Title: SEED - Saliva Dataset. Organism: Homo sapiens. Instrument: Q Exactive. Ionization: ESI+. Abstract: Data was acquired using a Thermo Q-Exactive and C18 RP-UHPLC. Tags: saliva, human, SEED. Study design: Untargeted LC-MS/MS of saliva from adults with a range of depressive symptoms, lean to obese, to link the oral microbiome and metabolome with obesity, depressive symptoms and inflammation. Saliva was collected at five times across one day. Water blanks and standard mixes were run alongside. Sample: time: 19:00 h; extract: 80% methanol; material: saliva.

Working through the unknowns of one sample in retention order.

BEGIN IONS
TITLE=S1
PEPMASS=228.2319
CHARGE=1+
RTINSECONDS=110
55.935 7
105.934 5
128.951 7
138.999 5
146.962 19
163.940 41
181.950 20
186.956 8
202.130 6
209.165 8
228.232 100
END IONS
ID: Reads as inorganic or metal-containing ion.

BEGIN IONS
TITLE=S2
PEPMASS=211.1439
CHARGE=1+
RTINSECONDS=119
165.138 11 C10H17N2+
193.133 100 C11H17N2O+
194.137 5
211.144 87 precursor
END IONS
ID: [M+H]+ of C11H18N2O2; best candidate, uncertain: 8-(1H-imidazol-5-yl)octanoic acid, O=C(O)CCCCCCCc1cnc[nH]1.
Possible structures for C11H18N2O2 [M+H]+ (probability): 8-(1H-imidazol-5-yl)octanoic acid, O=C(O)CCCCCCCc1cnc[nH]1 (54%); not listed (46%)

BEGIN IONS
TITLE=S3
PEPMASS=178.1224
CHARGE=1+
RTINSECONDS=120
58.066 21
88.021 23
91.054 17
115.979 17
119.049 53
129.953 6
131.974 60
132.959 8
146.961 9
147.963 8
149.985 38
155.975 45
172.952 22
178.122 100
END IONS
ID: Composition C11H16NO+; not identified further. Some main peaks are unassigned, so the spectrum may be mixed.

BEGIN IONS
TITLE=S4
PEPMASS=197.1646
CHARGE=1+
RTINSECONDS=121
73.029 4
81.045 3 C4H5N2+
82.053 2
95.060 2 C5H7N2+
125.060 3
126.955 1
151.039 13
174.985 2
179.070 4
179.154 23 C11H19N2+
197.165 100 precursor
END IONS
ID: Likely formula C11H20N2O ([M+H]+, ion C11H21N2O+).
Possible structures for C11H20N2O [M+H]+ (probability): OCCCCCCCCc1cnc[nH]1 (in silico) (9%); 1-(1H-imidazol-2-yl)octan-2-ol, CCCCCCC(O)Cc1ncc[nH]1 (6%); 8-(1H-imidazol-2-yl)octan-1-ol, OCCCCCCCCc1ncc[nH]1 (5%); not listed (80%)

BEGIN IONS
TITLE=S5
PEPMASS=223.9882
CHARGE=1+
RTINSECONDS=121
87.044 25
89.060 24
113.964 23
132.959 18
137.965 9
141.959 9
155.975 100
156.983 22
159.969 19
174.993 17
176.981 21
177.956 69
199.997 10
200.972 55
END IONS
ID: Reads as inorganic or metal-containing ion.

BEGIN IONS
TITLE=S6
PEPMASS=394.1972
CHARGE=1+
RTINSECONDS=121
63.905 4
86.096 100 C5H12N+
120.081 93 C8H10N+
147.047 4
233.165 66 C14H21N2O+
261.162 7
313.823 5
350.094 6
END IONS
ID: [M+H]+ of C19H27N3O6; a weak lead is Ile-Phe-Asp, CCC(C)C(N)C(=O)NC(Cc1ccccc1)C(=O)NC(CC(=O)O)C(=O)O or something close to it.
Possible structures for C19H27N3O6 [M+H]+ (probability): Ile-Phe-Asp, CCC(C)C(N)C(=O)NC(Cc1ccccc1)C(=O)NC(CC(=O)O)C(=O)O (50%); Leu-Phe-Asp, CC(C)CC(N)C(=O)NC(Cc1ccccc1)C(=O)NC(CC(=O)O)C(=O)O (9%); not listed (41%)

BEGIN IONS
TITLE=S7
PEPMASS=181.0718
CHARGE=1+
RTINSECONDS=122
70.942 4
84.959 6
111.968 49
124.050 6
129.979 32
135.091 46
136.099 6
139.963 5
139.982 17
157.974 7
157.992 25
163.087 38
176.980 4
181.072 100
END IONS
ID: Best ion formula, uncertain: C7H9N4O2+. The call may need more than this one scan.

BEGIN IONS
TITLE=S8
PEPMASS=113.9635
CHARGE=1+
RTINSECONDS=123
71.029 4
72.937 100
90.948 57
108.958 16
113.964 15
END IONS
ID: Probably not a sample metabolite as such: iron adduct ion, FeC2H4NO+.

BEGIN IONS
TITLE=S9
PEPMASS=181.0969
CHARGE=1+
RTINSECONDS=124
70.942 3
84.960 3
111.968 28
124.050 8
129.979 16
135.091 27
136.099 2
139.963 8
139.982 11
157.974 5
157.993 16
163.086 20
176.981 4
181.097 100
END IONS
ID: Best ion formula, uncertain: C9H13N2O2+. This scan alone may not settle the call.

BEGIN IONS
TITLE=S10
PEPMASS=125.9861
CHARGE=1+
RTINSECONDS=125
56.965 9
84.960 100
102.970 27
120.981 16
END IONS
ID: Probably not a sample metabolite as such: calcium adduct ion, CaC3H4NO2+.

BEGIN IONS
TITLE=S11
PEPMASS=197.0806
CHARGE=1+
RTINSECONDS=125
73.029 18 C3H5O2+
76.091 9
81.045 9
113.964 17
125.060 16 C7H9O2+
126.955 38
127.123 7
151.039 100 C8H7O3+
174.985 34
179.070 41 C10H11O3+
179.154 35
END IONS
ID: Likely formula C10H12O4 ([M+H]+, ion C10H13O4+).
Possible structures for C10H12O4 [M+H]+ (probability): beta-Hydroxypropiovanillone, COc1cc(C(=O)CCO)ccc1O (20%); 6-(3-hydroxypropyl)-1,3-benzodioxol-5-ol, OCCCc1cc2c(cc1O)OCO2 (9%); not listed (71%)

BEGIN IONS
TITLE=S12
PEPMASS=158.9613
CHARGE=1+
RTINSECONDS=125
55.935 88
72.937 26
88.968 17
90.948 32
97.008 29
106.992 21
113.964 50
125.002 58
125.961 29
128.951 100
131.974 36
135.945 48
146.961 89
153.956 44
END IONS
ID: Reads as inorganic or metal-containing ion.

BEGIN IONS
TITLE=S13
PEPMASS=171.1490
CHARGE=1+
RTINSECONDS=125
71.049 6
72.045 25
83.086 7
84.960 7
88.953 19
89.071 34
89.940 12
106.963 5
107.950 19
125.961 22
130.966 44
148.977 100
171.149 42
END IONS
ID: Best ion formula, uncertain: C9H19N2O+. Some main peaks are unassigned, so the spectrum may be mixed.

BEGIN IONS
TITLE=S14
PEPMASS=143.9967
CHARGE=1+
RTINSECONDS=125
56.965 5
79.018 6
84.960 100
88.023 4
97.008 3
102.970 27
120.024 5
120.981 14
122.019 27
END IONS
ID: Reads as inorganic or metal-containing ion.

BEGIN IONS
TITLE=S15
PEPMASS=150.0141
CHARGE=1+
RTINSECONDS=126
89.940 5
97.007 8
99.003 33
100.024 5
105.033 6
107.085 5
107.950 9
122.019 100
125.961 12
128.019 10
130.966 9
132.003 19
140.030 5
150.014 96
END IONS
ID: Losses from the precursor: H2O to 132.003, CO to 122.019. No confident formula. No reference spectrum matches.

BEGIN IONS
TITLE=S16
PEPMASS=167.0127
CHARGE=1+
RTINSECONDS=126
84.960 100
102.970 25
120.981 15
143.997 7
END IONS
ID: Reads as inorganic or metal-containing ion.

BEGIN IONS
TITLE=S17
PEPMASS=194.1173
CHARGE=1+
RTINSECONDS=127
58.066 16 C3H8N+
59.049 2
107.049 2
135.044 53 C8H7O2+
138.066 10
149.060 3 C9H9O2+
194.117 100 precursor
END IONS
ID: [M]+ of C11H16NO2; best candidate, uncertain: (4-carboxyphenyl)methyl-trimethylazanium, C[N+](C)(C)Cc1ccc(C(=O)O)cc1.
Possible structures for C11H16NO2 [M]+ (probability): (4-carboxyphenyl)methyl-trimethylazanium, C[N+](C)(C)Cc1ccc(C(=O)O)cc1 (55%); (3-carboxyphenyl)methyl-trimethylazanium, C[N+](C)(C)Cc1cccc(C(=O)O)c1 (6%); not listed (39%)

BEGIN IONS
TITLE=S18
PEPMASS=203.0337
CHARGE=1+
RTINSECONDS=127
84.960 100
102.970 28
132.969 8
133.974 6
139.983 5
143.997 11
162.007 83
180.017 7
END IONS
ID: Probably not a sample metabolite as such: calcium adduct ion, CaC5H11N2O4+.

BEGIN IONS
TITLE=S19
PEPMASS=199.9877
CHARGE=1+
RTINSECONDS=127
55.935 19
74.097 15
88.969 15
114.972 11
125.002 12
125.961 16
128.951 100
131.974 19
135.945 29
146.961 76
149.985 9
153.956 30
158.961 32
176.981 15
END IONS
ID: Reads as inorganic or metal-containing ion.

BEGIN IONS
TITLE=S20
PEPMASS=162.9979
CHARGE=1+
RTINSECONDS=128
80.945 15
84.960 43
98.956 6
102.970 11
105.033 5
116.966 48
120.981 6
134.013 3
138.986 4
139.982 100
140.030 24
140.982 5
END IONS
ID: Reads as inorganic or metal-containing ion. This scan alone may not settle the call.

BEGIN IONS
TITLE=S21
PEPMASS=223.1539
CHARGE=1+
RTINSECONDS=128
59.050 74 C3H7O+
73.065 100 C4H9O+
89.060 92 C4H9O2+
103.075 43 C5H11O2+
113.964 14
117.091 72 C6H13O2+
133.086 36 C6H13O3+
155.975 62
156.983 22
159.969 15
176.980 16
177.957 38
199.997 18
200.972 50
END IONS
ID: Likely formula C10H22O5 ([M+H]+, ion C10H23O5+). Likely class: Organooxygen compounds.
Possible structures for C10H22O5 [M+H]+ (probability): Tetraglyme, COCCOCCOCCOCCOC (30%); 3,6,9,12-Tetraoxatetradecan-1-ol, CCOCCOCCOCCOCCO (3%); not listed (67%)

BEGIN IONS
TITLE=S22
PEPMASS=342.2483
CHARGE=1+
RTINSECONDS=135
59.050 4 C3H7O+
70.065 7
72.081 4
87.044 5 C4H7O2+
89.060 100 C4H9O2+
103.075 5 C5H11O2+
133.086 71 C6H13O3+
147.101 7 C7H15O3+
163.076 7 C10H11O2+
177.112 17 C8H17O4+
189.102 4
195.123 15 C8H19O5+
297.190 64 C13H29O7+
301.072 65
END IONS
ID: Likely formula C15H32O7 ([M+NH4]+, ion C15H36NO7+). This scan alone may not settle the call.

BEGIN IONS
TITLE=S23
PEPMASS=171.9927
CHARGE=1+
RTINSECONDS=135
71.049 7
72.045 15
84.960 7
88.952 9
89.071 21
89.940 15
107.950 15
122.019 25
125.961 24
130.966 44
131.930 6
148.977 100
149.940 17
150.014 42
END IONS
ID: Reads as inorganic or metal-containing ion.

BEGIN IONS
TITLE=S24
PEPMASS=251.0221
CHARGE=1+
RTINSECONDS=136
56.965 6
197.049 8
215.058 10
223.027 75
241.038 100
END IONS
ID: Reads as metal adduct ion.

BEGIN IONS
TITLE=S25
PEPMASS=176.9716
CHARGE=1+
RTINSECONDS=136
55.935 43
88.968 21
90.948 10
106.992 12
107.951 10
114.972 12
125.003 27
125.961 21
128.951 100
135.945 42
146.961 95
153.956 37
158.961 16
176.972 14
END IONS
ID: Reads as inorganic or metal-containing ion.

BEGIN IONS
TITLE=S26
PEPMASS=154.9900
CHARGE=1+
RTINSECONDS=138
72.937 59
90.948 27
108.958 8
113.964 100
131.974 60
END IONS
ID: Reads as inorganic or metal-containing ion.

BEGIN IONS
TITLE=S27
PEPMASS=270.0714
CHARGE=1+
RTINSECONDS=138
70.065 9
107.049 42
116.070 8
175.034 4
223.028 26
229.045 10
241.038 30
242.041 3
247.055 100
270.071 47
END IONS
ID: Small ions: 116.070 C5H10NO2+, 70.065 C4H8N+. No confident formula. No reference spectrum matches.

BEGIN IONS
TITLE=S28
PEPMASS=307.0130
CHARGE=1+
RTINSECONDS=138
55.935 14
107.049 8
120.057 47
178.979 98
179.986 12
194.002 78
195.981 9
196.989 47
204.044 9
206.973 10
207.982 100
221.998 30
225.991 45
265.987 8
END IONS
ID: Small ions: 107.049 C7H7O+. No confident formula. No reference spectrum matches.

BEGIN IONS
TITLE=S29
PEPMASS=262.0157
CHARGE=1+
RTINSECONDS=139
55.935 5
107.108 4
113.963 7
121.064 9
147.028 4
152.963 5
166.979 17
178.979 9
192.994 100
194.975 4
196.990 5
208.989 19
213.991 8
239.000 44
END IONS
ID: Probably not a sample metabolite as such: iron adduct ion, FeC11H12NO3+. This scan alone may not settle the call.
